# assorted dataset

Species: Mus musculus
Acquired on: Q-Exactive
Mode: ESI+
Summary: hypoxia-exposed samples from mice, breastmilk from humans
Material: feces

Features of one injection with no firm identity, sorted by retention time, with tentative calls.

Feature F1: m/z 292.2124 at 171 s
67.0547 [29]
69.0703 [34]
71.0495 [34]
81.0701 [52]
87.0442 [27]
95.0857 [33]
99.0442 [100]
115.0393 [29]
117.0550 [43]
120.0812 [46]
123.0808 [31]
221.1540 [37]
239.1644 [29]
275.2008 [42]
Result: Ion formula C14H30NO5+; adduct and structure open. This scan alone may not settle the call. (p = 0.92).
Fragment ions: m/z 67.0547 C5H7+; m/z 69.0703 C5H9+; m/z 71.0495 C4H7O+; m/z 81.0701 C6H9+; m/z 87.0442 C4H7O2+; m/z 95.0857 C7H11+ loss of C7H19NO5; m/z 99.0442 C5H7O2+ loss of C9H23NO3; m/z 115.0393 C5H7O3+ loss of C9H23NO2; m/z 117.0550 C5H9O3+ loss of C9H21NO2; m/z 123.0808 C8H11O+ loss of C6H19NO4; m/z 221.1540 C14H21O2+ loss of H9NO3; m/z 239.1644 C14H23O3+ loss of 2 H2O + NH3

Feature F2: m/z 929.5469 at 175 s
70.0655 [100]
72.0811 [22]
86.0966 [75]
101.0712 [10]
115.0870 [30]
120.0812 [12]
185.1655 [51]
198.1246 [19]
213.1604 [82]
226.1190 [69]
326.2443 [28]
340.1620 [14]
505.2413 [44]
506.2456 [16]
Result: Small ions: 120.0812 C8H10N+, 115.0870 C5H11N2O+, 101.0712 C4H9N2O+, 86.0966 C5H12N+, 72.0811 C4H10N+, 70.0655 C4H8N+. Often a marker: 86.0966 (leucine or isoleucine immonium), 70.0655 (proline immonium); isomers are possible. No formula scored well. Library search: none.

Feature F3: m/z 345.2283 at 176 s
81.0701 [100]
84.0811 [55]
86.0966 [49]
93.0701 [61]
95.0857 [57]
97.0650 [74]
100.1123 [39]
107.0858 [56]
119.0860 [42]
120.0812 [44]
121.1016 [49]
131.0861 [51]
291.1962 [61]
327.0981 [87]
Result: Losses from the precursor: 3 H2O to 291.1962. Small ions: 131.0861 C10H11+, 121.1016 C9H13+, 120.0812 C8H10N+, 119.0860 C9H11+, 107.0858 C8H11+, 100.1123 C6H14N+, 97.0650 C6H9O+, 95.0857 C7H11+, 93.0701 C7H9+, 86.0966 C5H12N+, 84.0811 C5H10N+, 81.0701 C6H9+. Often a marker: 120.0812 (phenylalanine immonium), 86.0966 (leucine or isoleucine immonium), 84.0811 (lysine or pipecolate immonium); isomers are possible. No formula scored well. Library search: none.

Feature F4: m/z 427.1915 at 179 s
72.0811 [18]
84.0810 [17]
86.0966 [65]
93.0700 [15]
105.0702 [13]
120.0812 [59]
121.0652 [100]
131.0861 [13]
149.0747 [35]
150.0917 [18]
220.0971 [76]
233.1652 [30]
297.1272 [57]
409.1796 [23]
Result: Small ions: 150.0917 C9H12NO+, 131.0861 C10H11+, 121.0652 C8H9O+, 120.0812 C8H10N+, 105.0702 C8H9+, 93.0700 C7H9+, 86.0966 C5H12N+, 84.0810 C5H10N+, 72.0811 C4H10N+. Often a marker: 120.0812 (phenylalanine immonium), 86.0966 (leucine or isoleucine immonium), 84.0810 (lysine or pipecolate immonium); isomers are possible. Candidate ion formulas, none certain: C20H31N2O6S+ (100% of fragment height). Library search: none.

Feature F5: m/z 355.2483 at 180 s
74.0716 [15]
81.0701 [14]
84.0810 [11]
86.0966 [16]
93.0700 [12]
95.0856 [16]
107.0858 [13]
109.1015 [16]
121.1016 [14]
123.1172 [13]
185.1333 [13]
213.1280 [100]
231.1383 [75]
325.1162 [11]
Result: Small ions: 123.1172 C9H15+, 121.1016 C9H13+, 109.1015 C8H13+, 107.0858 C8H11+, 95.0856 C7H11+, 93.0700 C7H9+, 86.0966 C5H12N+, 84.0810 C5H10N+, 81.0701 C6H9+, 74.0716 C2H8N3+. Often a marker: 86.0966 (leucine or isoleucine immonium); isomers are possible. No formula scored well. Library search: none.

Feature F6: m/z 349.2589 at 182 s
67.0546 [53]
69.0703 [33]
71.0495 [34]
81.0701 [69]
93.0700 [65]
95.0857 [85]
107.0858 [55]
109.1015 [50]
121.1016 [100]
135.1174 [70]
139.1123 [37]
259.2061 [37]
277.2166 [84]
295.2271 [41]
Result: Losses from the precursor: 3 H2O to 295.2271. Small ions: 139.1123 C9H15O+, 135.1174 C10H15+, 121.1016 C9H13+, 109.1015 C8H13+, 107.0858 C8H11+, 95.0857 C7H11+, 93.0700 C7H9+, 81.0701 C6H9+, 71.0495 C4H7O+, 69.0703 C5H9+, 67.0546 C5H7+. No formula scored well. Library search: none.

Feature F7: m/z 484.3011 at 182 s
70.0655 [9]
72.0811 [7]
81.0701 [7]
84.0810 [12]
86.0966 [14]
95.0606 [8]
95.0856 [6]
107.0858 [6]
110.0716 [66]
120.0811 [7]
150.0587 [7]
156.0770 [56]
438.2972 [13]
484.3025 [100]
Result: Ion formula probably C24H42N3O7+. This scan alone may not settle the call. (p = 0.70).
Fragment ions: m/z 70.0655 C4H8N+; m/z 72.0811 C4H10N+; m/z 81.0701 C6H9+; m/z 84.0810 C5H10N+; m/z 86.0966 C5H12N+; m/z 95.0606 C5H7N2+; m/z 95.0856 C7H11+; m/z 107.0858 C8H11+; m/z 110.0716 C5H8N3+; m/z 120.0811 C8H10N+; m/z 156.0770 C6H10N3O2+; m/z 438.2972 C23H40N3O5+ loss of CH2O2; m/z 484.3025 C24H42N3O7+ (precursor)

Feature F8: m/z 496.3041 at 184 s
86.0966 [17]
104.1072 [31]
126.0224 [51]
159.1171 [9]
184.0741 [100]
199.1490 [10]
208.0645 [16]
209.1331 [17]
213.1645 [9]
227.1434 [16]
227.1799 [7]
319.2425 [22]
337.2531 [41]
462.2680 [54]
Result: C23H47NO8P+; most likely C23H46NO8P as [M+H]+. No structure assigned. Likely class: Glycerophospholipids. (p = 0.92).
Fragment ions: m/z 86.0966 C5H12N+; m/z 104.1072 C5H14NO+; m/z 159.1171 C12H15+; m/z 184.0741 C5H15NO4P+; m/z 199.1490 C15H19+; m/z 209.1331 C16H17+; m/z 213.1645 C16H21+; m/z 227.1434 C16H19O+; m/z 227.1799 C17H23+

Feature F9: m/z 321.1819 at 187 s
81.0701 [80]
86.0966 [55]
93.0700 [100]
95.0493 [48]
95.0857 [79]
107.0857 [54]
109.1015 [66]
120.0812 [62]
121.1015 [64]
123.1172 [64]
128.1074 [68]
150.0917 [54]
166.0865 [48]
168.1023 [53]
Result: C17H25N2O4+; most likely C17H24N2O4 as [M+H]+. No structure assigned. This scan alone may not settle the call. (p = 0.79).
Fragment ions: m/z 81.0701 C6H9+; m/z 86.0966 C5H12N+; m/z 93.0700 C7H9+; m/z 95.0493 C6H7O+; m/z 95.0857 C7H11+; m/z 107.0857 C8H11+; m/z 109.1015 C8H13+; m/z 120.0812 C8H10N+; m/z 121.1015 C9H13+; m/z 123.1172 C9H15+ loss of C8H10N2O4; m/z 128.1074 C7H14NO+ loss of C10H11NO3; m/z 150.0917 C9H12NO+ loss of C8H13NO3; m/z 166.0865 C9H12NO2+ loss of C8H13NO2; m/z 168.1023 C9H14NO2+ loss of C8H11NO2

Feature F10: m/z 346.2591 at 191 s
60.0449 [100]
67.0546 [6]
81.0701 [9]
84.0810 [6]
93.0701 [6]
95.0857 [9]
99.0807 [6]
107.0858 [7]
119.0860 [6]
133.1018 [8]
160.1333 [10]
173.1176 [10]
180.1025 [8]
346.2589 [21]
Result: Ion formula C18H36NO5+; adduct and structure open. This scan alone may not settle the call. (p = 0.94).
Fragment ions: m/z 67.0546 C5H7+; m/z 81.0701 C6H9+; m/z 93.0701 C7H9+; m/z 95.0857 C7H11+; m/z 99.0807 C6H11O+; m/z 107.0858 C8H11+; m/z 119.0860 C9H11+; m/z 133.1018 C10H13+; m/z 160.1333 C8H18NO2+ loss of C10H18O3; m/z 173.1176 C9H17O3+ loss of C9H19NO2; m/z 180.1025 C10H14NO2+ loss of C8H22O3; m/z 346.2589 C18H36NO5+ (precursor)

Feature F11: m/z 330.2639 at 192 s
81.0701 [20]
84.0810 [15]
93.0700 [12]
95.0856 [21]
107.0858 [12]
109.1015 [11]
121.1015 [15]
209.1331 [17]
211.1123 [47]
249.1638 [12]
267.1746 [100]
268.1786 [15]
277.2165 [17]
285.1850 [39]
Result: Ion formula probably C18H36NO4+. Some main peaks are unassigned, so the spectrum may be mixed.

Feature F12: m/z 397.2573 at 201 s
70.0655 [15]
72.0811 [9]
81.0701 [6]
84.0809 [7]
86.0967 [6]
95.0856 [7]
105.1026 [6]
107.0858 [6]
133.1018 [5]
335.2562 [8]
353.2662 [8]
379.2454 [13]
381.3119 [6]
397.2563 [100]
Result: Small ions: 133.1018 C10H13+, 107.0858 C8H11+, 105.1026 C4H13N2O+, 95.0856 C7H11+, 86.0967 C5H12N+, 84.0809 C5H10N+, 81.0701 C6H9+, 72.0811 C4H10N+, 70.0655 C4H8N+. Often a marker: 86.0967 (leucine or isoleucine immonium), 84.0809 (lysine or pipecolate immonium), 70.0655 (proline immonium); isomers are possible. Candidate ion formulas, none certain: C18H33N6O4+ (91% of fragment height). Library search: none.

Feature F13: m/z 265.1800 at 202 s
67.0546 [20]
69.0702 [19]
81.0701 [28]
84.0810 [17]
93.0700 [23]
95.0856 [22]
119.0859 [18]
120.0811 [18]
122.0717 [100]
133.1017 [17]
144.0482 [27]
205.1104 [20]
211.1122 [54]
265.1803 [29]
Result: Small ions: 133.1017 C10H13+, 119.0859 C9H11+, 95.0856 C7H11+, 93.0700 C7H9+, 84.0810 C5H10N+, 81.0701 C6H9+, 69.0702 C5H9+, 67.0546 C5H7+. Often a marker: 84.0810 (lysine or pipecolate immonium); isomers are possible. No formula scored well. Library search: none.

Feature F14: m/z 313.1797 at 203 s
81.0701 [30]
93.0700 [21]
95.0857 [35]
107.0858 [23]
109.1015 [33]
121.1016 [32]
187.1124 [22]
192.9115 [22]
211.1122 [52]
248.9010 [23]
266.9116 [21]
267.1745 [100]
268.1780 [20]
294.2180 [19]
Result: Losses from the precursor: CH2O2 to 267.1745. Small ions: 121.1016 C9H13+, 109.1015 C8H13+, 107.0858 C8H11+, 95.0857 C7H11+, 93.0700 C7H9+, 81.0701 C6H9+. No formula scored well. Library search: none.

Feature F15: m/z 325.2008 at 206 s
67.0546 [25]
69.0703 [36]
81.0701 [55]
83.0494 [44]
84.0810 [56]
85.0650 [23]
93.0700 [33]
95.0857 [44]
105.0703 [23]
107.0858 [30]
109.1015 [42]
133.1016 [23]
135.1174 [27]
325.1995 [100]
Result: Small ions: 135.1174 C10H15+, 133.1016 C10H13+, 109.1015 C8H13+, 107.0858 C8H11+, 105.0703 C8H9+, 95.0857 C7H11+, 93.0700 C7H9+, 85.0650 C5H9O+, 84.0810 C5H10N+, 83.0494 C5H7O+, 81.0701 C6H9+, 69.0703 C5H9+, 67.0546 C5H7+. Often a marker: 84.0810 (lysine or pipecolate immonium); isomers are possible. No formula scored well. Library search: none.

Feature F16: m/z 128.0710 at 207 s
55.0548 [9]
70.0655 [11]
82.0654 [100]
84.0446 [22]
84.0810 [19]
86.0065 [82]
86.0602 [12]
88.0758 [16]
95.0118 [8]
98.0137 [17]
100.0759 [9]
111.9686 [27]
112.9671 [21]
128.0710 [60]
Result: Ion formula probably C6H10NO2+. (p = 0.90).
Fragment ions: m/z 55.0548 C4H7+ loss of C2H3NO2; m/z 70.0655 C4H8N+ loss of C2H2O2; m/z 82.0654 C5H8N+ loss of CH2O2; m/z 84.0446 C4H6NO+ loss of C2H4O; m/z 84.0810 C5H10N+ loss of CO2; m/z 86.0602 C4H8NO+ loss of C2H2O; m/z 100.0759 C5H10NO+ loss of CO; m/z 128.0710 C6H10NO2+ (precursor)

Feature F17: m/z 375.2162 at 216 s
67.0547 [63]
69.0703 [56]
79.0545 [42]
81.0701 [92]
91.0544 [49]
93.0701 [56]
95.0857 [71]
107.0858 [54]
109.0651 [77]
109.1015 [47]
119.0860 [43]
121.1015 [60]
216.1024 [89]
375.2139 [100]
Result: Small ions: 121.1015 C9H13+, 119.0860 C9H11+, 109.1015 C8H13+, 109.0651 C7H9O+, 107.0858 C8H11+, 95.0857 C7H11+, 93.0701 C7H9+, 91.0544 C7H7+, 81.0701 C6H9+, 79.0545 C6H7+, 69.0703 C5H9+, 67.0547 C5H7+. Often a marker: 91.0544 (benzyl or tropylium); isomers are possible. No formula scored well. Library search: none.

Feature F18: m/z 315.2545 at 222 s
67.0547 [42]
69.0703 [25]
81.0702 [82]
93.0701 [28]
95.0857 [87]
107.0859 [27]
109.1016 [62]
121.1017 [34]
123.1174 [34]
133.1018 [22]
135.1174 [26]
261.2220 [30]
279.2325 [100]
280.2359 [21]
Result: Losses from the precursor: 3 H2O to 261.2220. Small ions: 123.1174 C9H15+, 109.1016 C8H13+, 107.0859 C8H11+, 95.0857 C7H11+, 93.0701 C7H9+, 81.0702 C6H9+, 69.0703 C5H9+, 67.0547 C5H7+. No formula scored well. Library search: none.

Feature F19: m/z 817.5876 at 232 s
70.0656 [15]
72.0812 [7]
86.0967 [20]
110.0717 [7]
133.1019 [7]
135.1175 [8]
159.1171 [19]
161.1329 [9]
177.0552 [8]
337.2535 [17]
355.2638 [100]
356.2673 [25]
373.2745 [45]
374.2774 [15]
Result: Small ions: 161.1329 C12H17+, 159.1171 C12H15+, 135.1175 C10H15+, 133.1019 C10H13+, 110.0717 C5H8N3+, 86.0967 C5H12N+, 72.0812 C4H10N+, 70.0656 C4H8N+. Often a marker: 86.0967 (leucine or isoleucine immonium); isomers are possible. No formula scored well. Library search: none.

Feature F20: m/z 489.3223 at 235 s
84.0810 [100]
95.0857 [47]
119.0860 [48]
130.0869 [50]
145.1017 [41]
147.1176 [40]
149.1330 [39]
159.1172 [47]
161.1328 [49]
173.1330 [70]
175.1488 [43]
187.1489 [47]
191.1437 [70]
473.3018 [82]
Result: Small ions: 173.1330 C13H17+, 161.1328 C12H17+, 159.1172 C12H15+, 149.1330 C11H17+, 147.1176 C11H15+, 145.1017 C11H13+, 130.0869 C6H12NO2+, 119.0860 C9H11+, 95.0857 C7H11+, 84.0810 C5H10N+. Often a marker: 84.0810 (lysine or pipecolate immonium); isomers are possible. No formula scored well. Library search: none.

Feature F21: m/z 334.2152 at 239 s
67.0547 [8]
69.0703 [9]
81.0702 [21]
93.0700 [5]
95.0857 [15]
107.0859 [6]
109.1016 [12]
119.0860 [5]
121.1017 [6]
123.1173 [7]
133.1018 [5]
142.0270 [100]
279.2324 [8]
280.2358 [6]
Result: Small ions: 133.1018 C10H13+, 123.1173 C9H15+, 121.1017 C9H13+, 109.1016 C8H13+, 107.0859 C8H11+, 95.0857 C7H11+, 93.0700 C7H9+, 81.0702 C6H9+, 69.0703 C5H9+, 67.0547 C5H7+. No formula scored well. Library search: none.

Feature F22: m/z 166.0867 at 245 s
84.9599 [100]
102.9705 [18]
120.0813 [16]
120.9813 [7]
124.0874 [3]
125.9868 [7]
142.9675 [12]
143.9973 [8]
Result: Ion formula C9H12NO2+; adduct and structure open. Some main peaks are unassigned, so the spectrum may be mixed.

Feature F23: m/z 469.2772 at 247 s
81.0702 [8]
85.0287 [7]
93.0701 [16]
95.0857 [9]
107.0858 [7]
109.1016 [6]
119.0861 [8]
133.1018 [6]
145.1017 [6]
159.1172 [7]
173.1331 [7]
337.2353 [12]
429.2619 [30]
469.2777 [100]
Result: Losses from the precursor: C5H8O4 to 337.2353. Small ions: 173.1331 C13H17+, 159.1172 C12H15+, 145.1017 C11H13+, 133.1018 C10H13+, 119.0861 C9H11+, 109.1016 C8H13+, 107.0858 C8H11+, 95.0857 C7H11+, 93.0701 C7H9+, 85.0287 C4H5O2+, 81.0702 C6H9+. No formula scored well. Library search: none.

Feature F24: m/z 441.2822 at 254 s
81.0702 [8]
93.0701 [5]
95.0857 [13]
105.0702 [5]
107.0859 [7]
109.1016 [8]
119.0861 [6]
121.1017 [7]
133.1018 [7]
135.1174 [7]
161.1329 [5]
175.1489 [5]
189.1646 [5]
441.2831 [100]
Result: Small ions: 161.1329 C12H17+, 135.1174 C10H15+, 133.1018 C10H13+, 121.1017 C9H13+, 119.0861 C9H11+, 109.1016 C8H13+, 107.0859 C8H11+, 105.0702 C8H9+, 95.0857 C7H11+, 93.0701 C7H9+, 81.0702 C6H9+. No formula scored well. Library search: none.

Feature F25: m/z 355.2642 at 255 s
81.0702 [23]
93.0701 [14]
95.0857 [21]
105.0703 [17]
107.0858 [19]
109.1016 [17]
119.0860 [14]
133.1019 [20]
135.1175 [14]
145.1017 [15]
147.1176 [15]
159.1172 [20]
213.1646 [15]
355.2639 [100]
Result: Small ions: 159.1172 C12H15+, 147.1176 C11H15+, 145.1017 C11H13+, 135.1175 C10H15+, 133.1019 C10H13+, 119.0860 C9H11+, 109.1016 C8H13+, 107.0858 C8H11+, 105.0703 C8H9+, 95.0857 C7H11+, 93.0701 C7H9+, 81.0702 C6H9+. No formula scored well. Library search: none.

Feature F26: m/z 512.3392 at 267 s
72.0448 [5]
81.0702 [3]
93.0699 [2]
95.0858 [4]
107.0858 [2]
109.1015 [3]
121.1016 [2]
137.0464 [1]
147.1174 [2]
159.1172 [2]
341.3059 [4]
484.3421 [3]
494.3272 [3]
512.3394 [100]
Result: Candidate ion formulas, none certain: C31H46NO5+ (96% of fragment height). Under C31H46NO5+: assigned ions: 494.3272 C31H44NO4+, 484.3421 C30H46NO4+, 341.3059 C21H41O3+, 159.1172 C12H15+, 147.1174 C11H15+, 121.1016 C9H13+, 109.1015 C8H13+, 107.0858 C8H11+, 95.0858 C7H11+, 93.0699 C7H9+, 81.0702 C6H9+, 72.0448 C3H6NO+. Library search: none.

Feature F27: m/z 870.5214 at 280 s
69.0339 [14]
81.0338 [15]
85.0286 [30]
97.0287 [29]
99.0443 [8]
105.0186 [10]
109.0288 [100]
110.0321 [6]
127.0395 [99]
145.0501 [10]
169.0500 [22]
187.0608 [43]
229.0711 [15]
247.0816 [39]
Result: C45H76NO15+; most likely C45H72O15 as [M+NH4]+. No structure assigned. Likely class: Prenol lipids. (p = 0.89).
Fragment ions: m/z 69.0339 C4H5O+; m/z 81.0338 C5H5O+; m/z 85.0286 C4H5O2+; m/z 97.0287 C5H5O2+; m/z 99.0443 C5H7O2+; m/z 105.0186 C3H5O4+; m/z 109.0288 C6H5O2+; m/z 127.0395 C6H7O3+; m/z 145.0501 C6H9O4+; m/z 169.0500 C8H9O4+; m/z 187.0608 C8H11O5+; m/z 229.0711 C10H13O6+; m/z 247.0816 C10H15O7+

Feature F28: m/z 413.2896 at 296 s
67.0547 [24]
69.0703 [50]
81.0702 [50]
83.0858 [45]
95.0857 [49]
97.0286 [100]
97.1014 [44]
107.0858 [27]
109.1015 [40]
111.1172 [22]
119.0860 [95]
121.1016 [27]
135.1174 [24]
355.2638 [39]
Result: Ion formula probably C23H41O6+. (p = 0.53).
Fragment ions: m/z 67.0547 C5H7+; m/z 69.0703 C5H9+; m/z 81.0702 C6H9+; m/z 83.0858 C6H11+; m/z 95.0857 C7H11+; m/z 97.0286 C5H5O2+; m/z 97.1014 C7H13+; m/z 107.0858 C8H11+; m/z 109.1015 C8H13+; m/z 111.1172 C8H15+; m/z 119.0860 C9H11+; m/z 121.1016 C9H13+; m/z 135.1174 C10H15+

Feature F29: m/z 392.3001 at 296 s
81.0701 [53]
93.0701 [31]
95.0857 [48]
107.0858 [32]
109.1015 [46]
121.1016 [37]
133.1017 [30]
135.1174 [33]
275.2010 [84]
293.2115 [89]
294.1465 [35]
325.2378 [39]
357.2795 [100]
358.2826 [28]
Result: C20H42NO6+; most likely C20H38O6 as [M+NH4]+. No structure assigned. (p = 0.95).
Fragment ions: m/z 81.0701 C6H9+; m/z 93.0701 C7H9+; m/z 95.0857 C7H11+; m/z 107.0858 C8H11+; m/z 109.1015 C8H13+; m/z 121.1016 C9H13+; m/z 133.1017 C10H13+; m/z 135.1174 C10H15+; m/z 275.2010 C18H27O2+ loss of C2H15NO4; m/z 293.2115 C18H29O3+ loss of C2H13NO3; m/z 325.2378 C19H33O4+ loss of CH9NO2
Structure candidates for C20H38O6 [M+NH4]+, most likely first: Dimethyl (+/-)-phloionate, COC(=O)CCCCCCCC(O)C(O)CCCCCCCC(=O)OC (0.20); none of these (0.80)
